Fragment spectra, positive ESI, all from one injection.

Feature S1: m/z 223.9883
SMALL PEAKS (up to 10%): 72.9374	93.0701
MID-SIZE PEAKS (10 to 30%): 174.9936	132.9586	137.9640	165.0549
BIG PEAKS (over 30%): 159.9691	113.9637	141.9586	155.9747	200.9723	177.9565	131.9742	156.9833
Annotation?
Reads as inorganic or metal-containing ion. Confidence 0.80. tR 6.0 min.

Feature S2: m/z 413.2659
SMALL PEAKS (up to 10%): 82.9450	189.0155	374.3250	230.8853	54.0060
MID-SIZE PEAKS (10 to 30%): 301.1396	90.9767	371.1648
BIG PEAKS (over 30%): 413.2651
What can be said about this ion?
Peaks explained: 301.1396 C16H22NaO4+, 189.0155 C8H6NaO4+. Tentatively Dioctyl Phthalate, CCCCCCCCOC(=O)c1ccccc1C(=O)OCCCCCCCC or a related isomer (C24H38O4, [M+Na]+). tR 6.0 min.

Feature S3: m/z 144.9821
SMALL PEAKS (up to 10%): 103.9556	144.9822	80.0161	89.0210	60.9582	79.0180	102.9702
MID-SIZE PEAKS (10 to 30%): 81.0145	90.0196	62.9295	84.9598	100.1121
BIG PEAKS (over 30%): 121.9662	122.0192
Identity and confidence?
Reads as inorganic or metal-containing ion. A better scan would help confirm this. Confidence 0.78. tR 6.0 min.

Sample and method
MS platform: Q Exactive
Method: C18 RP UHPLC positive, Q Exactive
Run type: blank
Dataset: Neurogerm Core buffer-stored samples.
